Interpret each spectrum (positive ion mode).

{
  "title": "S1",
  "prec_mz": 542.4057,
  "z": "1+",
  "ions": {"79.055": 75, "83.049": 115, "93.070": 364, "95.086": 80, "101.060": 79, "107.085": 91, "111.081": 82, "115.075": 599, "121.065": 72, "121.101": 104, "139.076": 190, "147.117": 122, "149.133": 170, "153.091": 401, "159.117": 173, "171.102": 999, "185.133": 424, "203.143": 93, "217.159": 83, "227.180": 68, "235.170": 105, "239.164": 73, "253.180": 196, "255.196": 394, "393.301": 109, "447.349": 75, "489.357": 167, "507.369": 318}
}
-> By mass alone: 171.102 C9H15O3+, 159.117 C12H15+, 149.133 C11H17+, 115.075 C6H11O2+, 93.070 C7H9+. No confident formula. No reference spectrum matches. RT = 11.2 min

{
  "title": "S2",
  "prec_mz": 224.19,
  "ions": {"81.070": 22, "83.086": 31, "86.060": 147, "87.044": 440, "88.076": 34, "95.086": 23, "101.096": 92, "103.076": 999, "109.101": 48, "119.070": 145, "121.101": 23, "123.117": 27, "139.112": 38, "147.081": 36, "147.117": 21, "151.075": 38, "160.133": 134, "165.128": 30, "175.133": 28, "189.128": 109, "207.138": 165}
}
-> No confident formula. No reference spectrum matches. RT = 7.2 min

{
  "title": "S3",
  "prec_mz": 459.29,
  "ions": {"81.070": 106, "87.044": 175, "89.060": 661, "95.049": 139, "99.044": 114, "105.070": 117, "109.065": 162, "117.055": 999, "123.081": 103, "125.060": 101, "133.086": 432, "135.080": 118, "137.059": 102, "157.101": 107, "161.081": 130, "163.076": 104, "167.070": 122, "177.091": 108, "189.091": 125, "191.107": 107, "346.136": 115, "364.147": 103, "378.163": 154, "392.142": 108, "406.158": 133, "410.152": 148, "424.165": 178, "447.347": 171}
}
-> By mass alone: 133.086 C6H13O3+, 117.055 C5H9O3+, 109.065 C7H9O+, 89.060 C4H9O2+, 87.044 C4H7O2+. Often a marker: 133.086 (polyethylene glycol unit), 89.060 (polyethylene glycol unit); isomers are possible. No confident formula. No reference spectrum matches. RT = 5.9 min

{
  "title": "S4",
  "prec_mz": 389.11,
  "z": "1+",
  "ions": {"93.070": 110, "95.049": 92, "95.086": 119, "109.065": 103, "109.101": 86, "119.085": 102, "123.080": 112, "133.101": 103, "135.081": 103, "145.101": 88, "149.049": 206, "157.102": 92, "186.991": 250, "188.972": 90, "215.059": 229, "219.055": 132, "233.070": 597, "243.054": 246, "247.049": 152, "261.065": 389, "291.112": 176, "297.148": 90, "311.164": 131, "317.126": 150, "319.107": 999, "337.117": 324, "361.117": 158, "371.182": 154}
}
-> By mass alone: 135.081 C9H11O+, 133.101 C10H13+, 123.080 C8H11O+, 95.086 C7H11+, 93.070 C7H9+. No confident formula. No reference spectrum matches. RT = 8.6 min

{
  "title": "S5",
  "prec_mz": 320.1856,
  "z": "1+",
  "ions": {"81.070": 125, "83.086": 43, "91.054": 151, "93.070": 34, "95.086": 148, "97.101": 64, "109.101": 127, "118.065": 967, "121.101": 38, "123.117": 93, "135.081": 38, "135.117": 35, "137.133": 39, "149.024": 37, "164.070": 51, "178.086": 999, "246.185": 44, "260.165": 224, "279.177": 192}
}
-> By mass alone: 118.065 C8H8N+, 109.101 C8H13+, 95.086 C7H11+, 91.054 C7H7+, 81.070 C6H9+. Often a marker: 91.054 (benzyl or tropylium); isomers are possible. No confident formula. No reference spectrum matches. RT = 10.1 min

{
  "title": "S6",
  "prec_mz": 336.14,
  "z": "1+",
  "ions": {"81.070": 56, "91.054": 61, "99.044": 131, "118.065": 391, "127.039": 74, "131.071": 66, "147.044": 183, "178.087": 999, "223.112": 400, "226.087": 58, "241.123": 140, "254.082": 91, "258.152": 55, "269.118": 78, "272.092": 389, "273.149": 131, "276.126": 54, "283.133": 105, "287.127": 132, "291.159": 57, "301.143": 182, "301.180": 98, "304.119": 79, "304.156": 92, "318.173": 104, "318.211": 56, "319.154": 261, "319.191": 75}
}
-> By mass alone: 131.071 C6H11O3+, 127.039 C6H7O3+, 118.065 C8H8N+, 99.044 C5H7O2+, 91.054 C7H7+. No confident formula. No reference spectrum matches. RT = 7.6 min

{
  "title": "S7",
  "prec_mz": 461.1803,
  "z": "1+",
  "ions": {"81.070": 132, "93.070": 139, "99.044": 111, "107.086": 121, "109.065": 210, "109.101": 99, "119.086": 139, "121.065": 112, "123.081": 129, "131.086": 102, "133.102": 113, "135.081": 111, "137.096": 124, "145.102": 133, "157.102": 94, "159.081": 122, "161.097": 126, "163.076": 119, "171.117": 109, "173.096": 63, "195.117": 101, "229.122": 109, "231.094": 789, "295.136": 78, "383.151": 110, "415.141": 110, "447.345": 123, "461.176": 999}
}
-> The ion at 231.094 would be the monomer if this is a proton-bound dimer. By mass alone: 145.102 C11H13+, 119.086 C9H11+, 109.065 C7H9O+, 93.070 C7H9+, 81.070 C6H9+. No confident formula. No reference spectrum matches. RT = 6.7 min

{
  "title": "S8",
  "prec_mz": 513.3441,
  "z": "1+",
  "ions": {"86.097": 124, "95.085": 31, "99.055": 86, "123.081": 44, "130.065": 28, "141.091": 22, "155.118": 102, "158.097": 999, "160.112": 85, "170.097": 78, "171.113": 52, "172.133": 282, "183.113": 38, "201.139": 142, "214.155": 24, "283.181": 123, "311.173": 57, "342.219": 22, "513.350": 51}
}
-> By mass alone: 172.133 C9H18NO2+, 158.097 C11H12N+, 155.118 C8H15N2O+, 99.055 C4H7N2O+, 86.097 C5H12N+. No confident formula. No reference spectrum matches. RT = 7.3 min

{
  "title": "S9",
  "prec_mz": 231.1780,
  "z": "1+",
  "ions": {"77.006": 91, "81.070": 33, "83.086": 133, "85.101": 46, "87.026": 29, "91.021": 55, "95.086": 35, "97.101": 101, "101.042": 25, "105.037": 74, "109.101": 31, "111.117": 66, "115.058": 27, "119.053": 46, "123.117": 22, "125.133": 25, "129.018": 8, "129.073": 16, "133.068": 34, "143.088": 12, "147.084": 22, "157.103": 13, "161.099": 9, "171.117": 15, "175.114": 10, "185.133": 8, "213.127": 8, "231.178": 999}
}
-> By mass alone: 125.133 C9H17+, 111.117 C8H15+, 97.101 C7H13+, 85.101 C6H13+, 83.086 C6H11+. No confident formula. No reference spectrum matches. RT = 9.7 min

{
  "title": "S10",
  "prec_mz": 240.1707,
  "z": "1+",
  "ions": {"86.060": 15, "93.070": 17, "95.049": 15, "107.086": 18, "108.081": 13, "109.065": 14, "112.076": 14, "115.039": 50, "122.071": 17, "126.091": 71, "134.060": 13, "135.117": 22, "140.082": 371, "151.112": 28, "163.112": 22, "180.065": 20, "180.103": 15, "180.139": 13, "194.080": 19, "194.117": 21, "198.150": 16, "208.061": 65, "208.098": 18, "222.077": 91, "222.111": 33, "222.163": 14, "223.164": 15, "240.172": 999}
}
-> By mass alone: 163.112 C11H15O+, 151.112 C10H15O+, 140.082 C6H10N3O+, 135.117 C10H15+, 126.091 C7H12NO+. No confident formula. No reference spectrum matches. RT = 3.6 min

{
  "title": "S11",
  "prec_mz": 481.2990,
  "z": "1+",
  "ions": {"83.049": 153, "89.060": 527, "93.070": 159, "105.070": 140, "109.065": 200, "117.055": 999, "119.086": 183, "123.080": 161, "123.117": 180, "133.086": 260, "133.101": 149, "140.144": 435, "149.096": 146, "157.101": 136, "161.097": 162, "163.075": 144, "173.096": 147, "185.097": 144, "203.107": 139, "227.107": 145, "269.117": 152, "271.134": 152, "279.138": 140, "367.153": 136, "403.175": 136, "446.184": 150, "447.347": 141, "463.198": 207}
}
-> By mass alone: 140.144 C9H18N+, 133.086 C6H13O3+, 117.055 C5H9O3+, 109.065 C7H9O+, 89.060 C4H9O2+. Often a marker: 133.086 (polyethylene glycol unit), 89.060 (polyethylene glycol unit); isomers are possible. No confident formula. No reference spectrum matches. RT = 6.0 min

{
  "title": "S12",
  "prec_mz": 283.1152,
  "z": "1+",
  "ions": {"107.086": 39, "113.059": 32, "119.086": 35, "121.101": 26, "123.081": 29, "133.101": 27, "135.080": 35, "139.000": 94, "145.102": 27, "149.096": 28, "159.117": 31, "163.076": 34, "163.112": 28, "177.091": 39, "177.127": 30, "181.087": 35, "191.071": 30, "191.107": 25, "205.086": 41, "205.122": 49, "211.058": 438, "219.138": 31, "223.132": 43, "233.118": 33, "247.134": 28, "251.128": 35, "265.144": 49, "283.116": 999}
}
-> By mass alone: 159.117 C12H15+, 145.102 C11H13+, 123.081 C8H11O+, 119.086 C9H11+, 107.086 C8H11+. No confident formula. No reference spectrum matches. RT = 6.8 min

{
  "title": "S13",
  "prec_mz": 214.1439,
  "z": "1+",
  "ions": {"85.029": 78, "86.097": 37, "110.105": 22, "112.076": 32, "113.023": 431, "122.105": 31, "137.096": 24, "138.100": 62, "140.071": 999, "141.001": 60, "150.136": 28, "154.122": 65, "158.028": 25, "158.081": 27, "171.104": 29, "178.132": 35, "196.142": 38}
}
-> By mass alone: 140.071 C7H10NO2+, 113.023 C5H5O3+, 85.029 C4H5O2+. No confident formula. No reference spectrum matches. RT = 6.8 min

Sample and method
Source given for the study: environmental samples
Acquired on: Q Exactive
Material: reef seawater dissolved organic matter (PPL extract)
Setting: coral reef, Moorea
Extract: solid-phase extraction (PPL)
Title: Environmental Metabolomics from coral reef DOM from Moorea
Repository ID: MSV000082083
